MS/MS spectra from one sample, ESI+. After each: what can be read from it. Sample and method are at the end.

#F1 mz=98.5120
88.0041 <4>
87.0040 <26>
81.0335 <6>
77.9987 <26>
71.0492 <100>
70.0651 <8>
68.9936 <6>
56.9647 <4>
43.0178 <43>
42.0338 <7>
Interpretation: Unknown. tR 1.7 min. Energy setting: 30.

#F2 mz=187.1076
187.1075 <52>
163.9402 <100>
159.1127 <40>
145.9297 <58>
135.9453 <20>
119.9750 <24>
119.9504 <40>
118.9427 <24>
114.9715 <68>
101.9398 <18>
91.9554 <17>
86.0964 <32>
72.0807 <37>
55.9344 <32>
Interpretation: Tentative composition C8H15N2O3+. Possibly formed in the source. Much of the strong signal is not assigned to this ion. The spectrum may be mixed. tR 1.7 min. Energy setting: 30.

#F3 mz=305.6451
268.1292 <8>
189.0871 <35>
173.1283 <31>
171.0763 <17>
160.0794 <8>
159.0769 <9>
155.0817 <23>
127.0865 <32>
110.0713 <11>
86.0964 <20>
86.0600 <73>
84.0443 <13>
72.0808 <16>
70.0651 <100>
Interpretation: Low-mass fragments fit 86.0964 C5H12N+, 86.0600 C4H8NO+, 84.0443 C4H6NO+, 72.0808 C4H10N+, 70.0651 C4H8N+. tR 1.7 min. Energy setting: 30.

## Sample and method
Sample origin: Lacticaseibacillus casei
Mass spectrometer: Thermo Orbitrap Exploris 120
Medium: MRS
Method: positive ion mode, reversed phase
Treatment: hydrogen peroxide oxidative stress
Material: bacterial cells
Genotype: evolved strain
Time: 2 hours
Dose: 1.5 mM
Title: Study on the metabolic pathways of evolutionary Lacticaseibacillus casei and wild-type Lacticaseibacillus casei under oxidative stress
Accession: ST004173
